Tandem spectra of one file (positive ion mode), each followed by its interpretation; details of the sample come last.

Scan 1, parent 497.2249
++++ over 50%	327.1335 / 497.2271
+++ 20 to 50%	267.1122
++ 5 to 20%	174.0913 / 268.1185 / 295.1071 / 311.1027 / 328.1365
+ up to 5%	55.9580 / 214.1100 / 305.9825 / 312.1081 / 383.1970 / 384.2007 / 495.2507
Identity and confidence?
Candidate ion formulas, none certain: C25H34N2NaO7+ (89% of fragment height). It comes off at 20.6 min.

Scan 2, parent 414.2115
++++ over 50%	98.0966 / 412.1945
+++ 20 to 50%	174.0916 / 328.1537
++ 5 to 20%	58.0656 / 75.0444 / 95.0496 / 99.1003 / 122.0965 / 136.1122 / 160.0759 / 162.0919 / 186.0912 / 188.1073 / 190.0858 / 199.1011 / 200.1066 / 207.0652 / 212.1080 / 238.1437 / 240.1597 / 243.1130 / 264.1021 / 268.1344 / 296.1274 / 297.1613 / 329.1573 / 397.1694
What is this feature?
Candidate ion formulas, none certain: C20H32NO8+ (88% of fragment height). Assuming C20H32NO8+: assigned ions: 328.1537 C19H22NO4+, 296.1274 C18H18NO3+, 268.1344 C17H18NO2+, 240.1597 C13H22NO3+, 238.1437 C13H20NO3+, 212.1080 C14H14NO+, 207.0652 C11H11O4+, 200.1066 C13H14NO+, 190.0858 C11H12NO2+, 188.1073 C12H14NO+, 186.0912 C12H12NO+, 174.0916 C11H12NO+, 162.0919 C10H12NO+, 160.0759 C10H10NO+, 95.0496 C6H7O+, 75.0444 C3H7O2+. It comes off at 20.6 min.

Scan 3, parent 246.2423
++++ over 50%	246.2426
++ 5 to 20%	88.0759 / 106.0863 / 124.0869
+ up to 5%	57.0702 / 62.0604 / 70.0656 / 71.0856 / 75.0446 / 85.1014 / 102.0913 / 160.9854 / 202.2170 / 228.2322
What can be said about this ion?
The ion is C14H32NO2+. Class: Fatty Acyls. It comes off at 20.6 min.
Peak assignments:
  57.0702 C4H9+ loss of C10H23NO2
  71.0856 C5H11+ loss of C9H21NO2
  85.1014 C6H13+ loss of C8H19NO2
  202.2170 C12H28NO+ loss of C2H4O
  228.2322 C14H30NO+ loss of H2O
  246.2426 precursor

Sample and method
Species: Mitragyna speciosa
Acquired on: Q Exactive Plus
This injection: material: leaf; method: positive mode, Q Exactive Plus; strain: red vein
Data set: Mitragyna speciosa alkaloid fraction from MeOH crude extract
Tags: Natural Product
